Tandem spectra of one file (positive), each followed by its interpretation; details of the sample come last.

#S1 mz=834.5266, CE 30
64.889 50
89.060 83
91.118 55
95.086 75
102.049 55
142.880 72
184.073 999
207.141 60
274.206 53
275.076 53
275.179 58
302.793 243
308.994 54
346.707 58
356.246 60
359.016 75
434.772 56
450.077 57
Formula: undetermined. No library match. The spectrum may be mixed. tR 10.1 min.

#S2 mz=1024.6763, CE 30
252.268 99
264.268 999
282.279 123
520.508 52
Ion formula C52H98NO18+; adduct and structure open. tR 10.2 min.

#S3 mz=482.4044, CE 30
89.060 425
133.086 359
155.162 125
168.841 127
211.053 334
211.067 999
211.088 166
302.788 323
Formula: undetermined. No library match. tR 10.1 min.

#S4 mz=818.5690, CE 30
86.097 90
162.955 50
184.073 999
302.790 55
Ion formula probably C47H81NO8P+. This scan alone may not settle the call. tR 10.2 min.

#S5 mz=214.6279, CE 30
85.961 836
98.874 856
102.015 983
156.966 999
Likely inorganic or metal-containing ion. The spectrum may be mixed. tR 10.2 min.

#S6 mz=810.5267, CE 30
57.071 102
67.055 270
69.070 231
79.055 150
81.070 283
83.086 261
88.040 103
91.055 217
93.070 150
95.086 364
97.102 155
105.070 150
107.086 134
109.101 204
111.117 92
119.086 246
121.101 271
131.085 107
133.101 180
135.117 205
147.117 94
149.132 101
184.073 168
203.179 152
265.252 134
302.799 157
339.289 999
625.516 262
Ion formula C44H77NO10P+; adduct and structure open. Likely class: Glycerophospholipids. tR 10.1 min.

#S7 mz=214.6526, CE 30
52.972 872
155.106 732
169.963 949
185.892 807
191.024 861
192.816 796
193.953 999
Likely inorganic or metal-containing ion. tR 10.2 min.

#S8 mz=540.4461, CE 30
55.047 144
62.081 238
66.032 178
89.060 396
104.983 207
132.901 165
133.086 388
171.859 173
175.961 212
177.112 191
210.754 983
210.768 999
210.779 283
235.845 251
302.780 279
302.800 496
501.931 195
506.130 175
Ion formula probably C28H62NO8+. This spectrum alone may not be enough to confirm it. Some main peaks are unassigned, so the spectrum may be mixed. tR 10.2 min.

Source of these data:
Mass spectrometer: Thermo Q Exactive HF-X Orbitrap
Method: data-dependent MS2, positive mode
Run type: pooled QC
Sample: material: Hep3B Cells; chromatography: Reversed phase; Thermo Accucore C30 (150 x 2.1mm,2.6um)
Title: Hep3B PNPLA3 wild type and PNPLA3(I148M) lipidomics
